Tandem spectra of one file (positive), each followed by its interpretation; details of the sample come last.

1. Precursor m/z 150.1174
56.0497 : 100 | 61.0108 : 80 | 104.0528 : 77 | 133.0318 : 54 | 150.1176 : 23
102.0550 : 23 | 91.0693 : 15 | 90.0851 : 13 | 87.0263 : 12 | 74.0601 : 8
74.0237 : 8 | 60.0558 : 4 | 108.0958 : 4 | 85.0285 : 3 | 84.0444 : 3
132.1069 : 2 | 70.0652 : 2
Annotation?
No confident match or formula. The spectrum may be mixed. It comes off at 7.3 min. CE 57.

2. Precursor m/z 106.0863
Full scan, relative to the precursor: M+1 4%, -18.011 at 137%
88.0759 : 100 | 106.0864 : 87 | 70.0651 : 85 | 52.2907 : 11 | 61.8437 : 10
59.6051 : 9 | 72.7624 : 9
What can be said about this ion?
Main product ions: 88.0759 C4H10NO+, 70.0651 C4H8N+. Likely Diethanolamine, OCCNCCO (C4H11NO2, [M+H]+). Class: Organonitrogen compounds. Estimated probability 0.87. It comes off at 7.4 min. CE 57.
Chance of each structure for C4H11NO2 [M+H]+: Diethanolamine, OCCNCCO (0.87) | something else (0.13)

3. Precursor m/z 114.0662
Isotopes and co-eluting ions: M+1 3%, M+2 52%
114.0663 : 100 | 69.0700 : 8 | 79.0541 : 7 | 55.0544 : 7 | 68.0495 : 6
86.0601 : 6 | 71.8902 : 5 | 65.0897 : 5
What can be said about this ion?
The ion is C4H8N3O+. A better scan would help confirm this. It comes off at 7.3 min. CE 57.

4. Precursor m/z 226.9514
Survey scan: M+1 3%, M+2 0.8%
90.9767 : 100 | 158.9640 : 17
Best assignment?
Probably not a sample metabolite as such: salt cluster ion, C3HO4F3Na3+. Estimated probability 0.97. It comes off at 7.4 min. CE 57.

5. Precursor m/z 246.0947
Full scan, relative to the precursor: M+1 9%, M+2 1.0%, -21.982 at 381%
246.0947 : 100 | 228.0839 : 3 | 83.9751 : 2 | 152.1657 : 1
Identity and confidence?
Ion C8H17NNaO6+, likely [M+Na]+ of C8H17NO6; structure open. It comes off at 7.3 min. CE 57.

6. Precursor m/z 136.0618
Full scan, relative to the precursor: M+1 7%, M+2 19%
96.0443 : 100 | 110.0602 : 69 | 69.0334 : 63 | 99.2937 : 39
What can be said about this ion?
The ion is C5H6N5+. A better scan would help confirm this. It comes off at 7.3 min. CE 57.

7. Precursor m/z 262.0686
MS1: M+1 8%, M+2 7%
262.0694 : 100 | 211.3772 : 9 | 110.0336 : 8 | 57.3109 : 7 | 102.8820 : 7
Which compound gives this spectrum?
The ion is C8H17KNO6+. Another ion of the same compound would help confirm this. It comes off at 7.3 min. CE 57.

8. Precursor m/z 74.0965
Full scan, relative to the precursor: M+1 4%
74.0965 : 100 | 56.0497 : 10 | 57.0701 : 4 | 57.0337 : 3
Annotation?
Ion formula probably C4H12N+. May be an in-source fragment. It comes off at 7.4 min. CE 57.

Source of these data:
Species: Homo sapiens
Acquired on: Thermo Q Exactive HF hybrid Orbitrap
Material: A549 cells
Time: 4 days
Strain: A549
Treatment: mock infection (DMEM only)
Sample metadata: genotype: Human
Project: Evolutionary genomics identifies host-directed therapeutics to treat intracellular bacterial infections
